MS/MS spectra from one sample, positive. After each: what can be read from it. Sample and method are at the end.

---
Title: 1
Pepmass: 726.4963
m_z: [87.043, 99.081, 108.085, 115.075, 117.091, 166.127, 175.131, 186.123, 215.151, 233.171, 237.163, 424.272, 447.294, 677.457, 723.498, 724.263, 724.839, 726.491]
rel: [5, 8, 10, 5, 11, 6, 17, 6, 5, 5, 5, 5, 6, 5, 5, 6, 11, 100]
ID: Small ions: 117.091 C6H13O2+, 115.075 C6H11O2+, 87.043 C4H7O2+. Formula: undetermined. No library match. tR 554 s.

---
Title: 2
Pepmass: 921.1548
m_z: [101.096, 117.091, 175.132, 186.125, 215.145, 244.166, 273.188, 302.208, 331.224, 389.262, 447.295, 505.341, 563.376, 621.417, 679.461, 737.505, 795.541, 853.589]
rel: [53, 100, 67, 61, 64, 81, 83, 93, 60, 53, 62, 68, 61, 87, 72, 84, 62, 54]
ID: Small ions: 117.091 C6H13O2+. Formula: undetermined. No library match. tR 550 s.

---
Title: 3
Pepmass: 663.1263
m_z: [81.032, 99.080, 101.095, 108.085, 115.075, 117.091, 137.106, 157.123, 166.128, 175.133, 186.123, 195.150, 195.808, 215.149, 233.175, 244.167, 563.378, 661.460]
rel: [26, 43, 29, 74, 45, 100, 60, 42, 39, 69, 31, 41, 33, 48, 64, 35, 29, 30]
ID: Small ions: 117.091 C6H13O2+, 115.075 C6H11O2+, 99.080 C6H11O+. Formula: undetermined. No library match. tR 554 s.

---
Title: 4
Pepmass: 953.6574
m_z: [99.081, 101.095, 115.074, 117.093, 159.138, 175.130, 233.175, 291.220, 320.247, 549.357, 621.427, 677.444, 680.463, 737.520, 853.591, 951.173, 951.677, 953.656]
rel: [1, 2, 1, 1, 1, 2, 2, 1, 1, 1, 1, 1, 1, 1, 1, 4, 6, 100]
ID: Small ions: 159.138 C9H19O2+. Formula: undetermined. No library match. tR 547 s.

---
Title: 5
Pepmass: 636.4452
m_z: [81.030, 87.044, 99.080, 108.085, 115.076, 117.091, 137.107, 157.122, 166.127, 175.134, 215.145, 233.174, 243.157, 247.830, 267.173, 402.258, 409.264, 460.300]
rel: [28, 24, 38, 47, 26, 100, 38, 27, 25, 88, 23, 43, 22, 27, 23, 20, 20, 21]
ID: Small ions: 157.122 C9H17O2+, 137.107 C8H13N2+, 117.091 C6H13O2+, 87.044 C4H7O2+. Formula: undetermined. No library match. tR 545 s.

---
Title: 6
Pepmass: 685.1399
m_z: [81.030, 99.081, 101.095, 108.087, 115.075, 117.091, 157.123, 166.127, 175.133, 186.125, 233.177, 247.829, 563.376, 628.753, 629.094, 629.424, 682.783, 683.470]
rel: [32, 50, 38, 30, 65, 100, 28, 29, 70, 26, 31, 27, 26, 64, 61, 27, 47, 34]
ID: Tentative composition C32H29O17+. Much of the strong signal is not assigned to this ion. tR 552 s.

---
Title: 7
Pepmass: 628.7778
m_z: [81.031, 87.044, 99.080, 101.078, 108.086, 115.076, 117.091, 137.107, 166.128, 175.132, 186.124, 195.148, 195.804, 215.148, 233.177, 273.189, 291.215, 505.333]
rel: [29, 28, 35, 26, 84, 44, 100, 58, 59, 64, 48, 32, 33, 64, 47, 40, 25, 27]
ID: Small ions: 137.107 C8H13N2+, 117.091 C6H13O2+, 87.044 C4H7O2+. Formula: undetermined. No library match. tR 546 s.

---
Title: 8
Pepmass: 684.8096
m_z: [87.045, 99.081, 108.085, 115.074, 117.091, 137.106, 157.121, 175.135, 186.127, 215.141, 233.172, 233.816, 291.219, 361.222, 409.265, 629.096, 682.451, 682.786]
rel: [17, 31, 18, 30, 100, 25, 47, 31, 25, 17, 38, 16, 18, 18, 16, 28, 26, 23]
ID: Small ions: 117.091 C6H13O2+. Formula: undetermined. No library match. tR 548 s.

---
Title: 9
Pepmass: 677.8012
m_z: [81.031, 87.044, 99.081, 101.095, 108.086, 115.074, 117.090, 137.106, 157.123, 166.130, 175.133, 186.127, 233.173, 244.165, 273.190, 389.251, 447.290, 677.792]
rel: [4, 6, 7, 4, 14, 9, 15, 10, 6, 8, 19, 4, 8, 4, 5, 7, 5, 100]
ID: Small ions: 157.123 C9H17O2+, 87.044 C4H7O2+. Formula: undetermined. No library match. tR 550 s.

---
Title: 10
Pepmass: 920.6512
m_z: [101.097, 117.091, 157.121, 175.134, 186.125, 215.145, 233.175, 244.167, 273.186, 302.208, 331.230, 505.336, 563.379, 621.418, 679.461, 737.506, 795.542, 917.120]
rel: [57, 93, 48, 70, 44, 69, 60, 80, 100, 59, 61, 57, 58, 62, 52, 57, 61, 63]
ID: Small ions: 117.091 C6H13O2+, 101.097 C6H13O+. Formula: undetermined. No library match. tR 552 s.

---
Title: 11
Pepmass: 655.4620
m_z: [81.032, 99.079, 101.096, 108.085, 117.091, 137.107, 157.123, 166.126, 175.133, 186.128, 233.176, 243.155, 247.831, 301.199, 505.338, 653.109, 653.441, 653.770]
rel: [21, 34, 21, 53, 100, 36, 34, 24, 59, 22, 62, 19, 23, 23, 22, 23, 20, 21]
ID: Small ions: 137.107 C8H13N2+, 117.091 C6H13O2+, 101.096 C6H13O+. Formula: undetermined. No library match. tR 554 s.

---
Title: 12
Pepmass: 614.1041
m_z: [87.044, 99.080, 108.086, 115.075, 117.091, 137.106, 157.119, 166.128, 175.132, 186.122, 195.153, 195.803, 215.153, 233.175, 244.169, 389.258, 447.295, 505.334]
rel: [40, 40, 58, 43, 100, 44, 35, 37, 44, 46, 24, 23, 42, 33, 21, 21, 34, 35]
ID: Small ions: 117.091 C6H13O2+, 99.080 C6H11O+, 87.044 C4H7O2+. Formula: undetermined. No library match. tR 548 s.

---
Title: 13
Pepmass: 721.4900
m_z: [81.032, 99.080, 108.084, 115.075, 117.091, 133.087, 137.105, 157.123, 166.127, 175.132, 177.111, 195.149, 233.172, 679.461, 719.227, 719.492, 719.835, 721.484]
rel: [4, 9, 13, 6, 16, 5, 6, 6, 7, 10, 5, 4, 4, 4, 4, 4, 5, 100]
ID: Small ions: 157.123 C9H17O2+, 117.091 C6H13O2+, 99.080 C6H11O+. Formula: undetermined. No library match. tR 543 s.

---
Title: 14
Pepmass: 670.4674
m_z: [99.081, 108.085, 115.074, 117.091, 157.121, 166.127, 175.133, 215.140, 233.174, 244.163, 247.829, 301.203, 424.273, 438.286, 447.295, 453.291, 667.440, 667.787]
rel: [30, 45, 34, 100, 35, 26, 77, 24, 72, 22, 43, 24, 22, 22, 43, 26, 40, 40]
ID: Small ions: 117.091 C6H13O2+. Formula: undetermined. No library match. tR 552 s.

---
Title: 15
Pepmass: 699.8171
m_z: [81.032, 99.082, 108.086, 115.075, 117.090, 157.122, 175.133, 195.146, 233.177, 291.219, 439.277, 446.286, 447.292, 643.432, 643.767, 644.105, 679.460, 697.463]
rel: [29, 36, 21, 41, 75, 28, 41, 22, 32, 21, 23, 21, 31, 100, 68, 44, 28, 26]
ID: Small ions: 157.122 C9H17O2+, 115.075 C6H11O2+. Formula: undetermined. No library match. tR 548 s.

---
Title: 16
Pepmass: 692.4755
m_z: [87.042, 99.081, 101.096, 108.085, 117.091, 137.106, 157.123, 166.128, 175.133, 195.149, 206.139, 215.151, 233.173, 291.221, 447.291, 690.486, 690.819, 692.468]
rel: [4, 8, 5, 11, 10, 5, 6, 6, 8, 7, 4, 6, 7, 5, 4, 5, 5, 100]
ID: Small ions: 117.091 C6H13O2+, 101.096 C6H13O+, 99.081 C6H11O+. Formula: undetermined. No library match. tR 547 s.

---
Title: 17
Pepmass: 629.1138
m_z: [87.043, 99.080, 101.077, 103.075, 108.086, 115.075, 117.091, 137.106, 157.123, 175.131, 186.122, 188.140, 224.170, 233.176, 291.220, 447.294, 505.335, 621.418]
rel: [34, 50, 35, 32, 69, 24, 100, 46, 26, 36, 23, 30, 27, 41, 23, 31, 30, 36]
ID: Small ions: 117.091 C6H13O2+, 87.043 C4H7O2+. Formula: undetermined. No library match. tR 544 s.

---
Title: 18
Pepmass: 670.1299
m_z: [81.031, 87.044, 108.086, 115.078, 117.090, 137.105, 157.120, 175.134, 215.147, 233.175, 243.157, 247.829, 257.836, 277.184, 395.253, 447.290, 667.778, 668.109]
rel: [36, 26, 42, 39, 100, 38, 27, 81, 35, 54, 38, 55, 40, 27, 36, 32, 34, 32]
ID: Small ions: 87.044 C4H7O2+. Formula: undetermined. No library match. tR 553 s.

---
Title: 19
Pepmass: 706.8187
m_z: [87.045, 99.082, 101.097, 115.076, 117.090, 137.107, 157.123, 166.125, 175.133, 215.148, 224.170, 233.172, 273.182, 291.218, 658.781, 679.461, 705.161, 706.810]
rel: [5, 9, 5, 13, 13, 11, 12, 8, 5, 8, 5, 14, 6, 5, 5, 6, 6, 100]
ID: Small ions: 137.107 C8H13N2+, 115.076 C6H11O2+. Formula: undetermined. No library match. tR 544 s.

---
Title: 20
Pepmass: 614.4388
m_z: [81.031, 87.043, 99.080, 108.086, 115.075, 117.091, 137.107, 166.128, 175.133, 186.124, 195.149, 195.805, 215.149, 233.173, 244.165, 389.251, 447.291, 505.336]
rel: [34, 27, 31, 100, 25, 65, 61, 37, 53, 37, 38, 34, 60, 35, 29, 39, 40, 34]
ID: Small ions: 137.107 C8H13N2+, 117.091 C6H13O2+, 115.075 C6H11O2+, 87.043 C4H7O2+. Formula: undetermined. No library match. tR 549 s.

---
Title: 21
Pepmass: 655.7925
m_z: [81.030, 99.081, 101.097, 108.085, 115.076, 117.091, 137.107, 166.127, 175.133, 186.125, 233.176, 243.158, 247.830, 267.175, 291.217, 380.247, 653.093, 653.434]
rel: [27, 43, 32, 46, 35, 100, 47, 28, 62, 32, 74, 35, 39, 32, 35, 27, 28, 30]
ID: Small ions: 137.107 C8H13N2+, 117.091 C6H13O2+, 99.081 C6H11O+. Formula: undetermined. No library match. tR 555 s.

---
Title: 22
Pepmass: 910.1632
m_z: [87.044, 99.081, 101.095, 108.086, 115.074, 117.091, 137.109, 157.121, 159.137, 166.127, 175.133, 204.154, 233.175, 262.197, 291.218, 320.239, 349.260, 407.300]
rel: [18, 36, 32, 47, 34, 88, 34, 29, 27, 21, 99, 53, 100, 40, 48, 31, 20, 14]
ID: Small ions: 159.137 C9H19O2+, 117.091 C6H13O2+, 99.081 C6H11O+, 87.044 C4H7O2+. Formula: undetermined. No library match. tR 553 s.

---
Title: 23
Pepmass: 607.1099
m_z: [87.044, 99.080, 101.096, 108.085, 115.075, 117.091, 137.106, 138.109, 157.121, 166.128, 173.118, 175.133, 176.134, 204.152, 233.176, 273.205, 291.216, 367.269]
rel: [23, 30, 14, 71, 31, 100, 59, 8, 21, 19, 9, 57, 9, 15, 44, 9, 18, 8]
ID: Small ions: 117.091 C6H13O2+, 115.075 C6H11O2+, 101.096 C6H13O+, 87.044 C4H7O2+. Formula: undetermined. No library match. tR 553 s.

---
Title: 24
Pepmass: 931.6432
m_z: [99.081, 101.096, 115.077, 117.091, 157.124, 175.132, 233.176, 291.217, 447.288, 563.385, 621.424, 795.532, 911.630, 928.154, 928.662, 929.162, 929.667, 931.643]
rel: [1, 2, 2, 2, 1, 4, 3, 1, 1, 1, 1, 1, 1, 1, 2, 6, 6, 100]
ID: Small ions: 117.091 C6H13O2+. Formula: undetermined. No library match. tR 550 s.

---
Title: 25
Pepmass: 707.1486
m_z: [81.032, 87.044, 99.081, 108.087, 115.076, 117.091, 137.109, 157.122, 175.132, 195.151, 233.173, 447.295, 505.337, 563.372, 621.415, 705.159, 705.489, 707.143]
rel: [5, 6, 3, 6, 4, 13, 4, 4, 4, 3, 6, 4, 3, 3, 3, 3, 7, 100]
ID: Small ions: 157.122 C9H17O2+, 117.091 C6H13O2+, 115.076 C6H11O2+, 87.044 C4H7O2+. Formula: undetermined. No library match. tR 546 s.
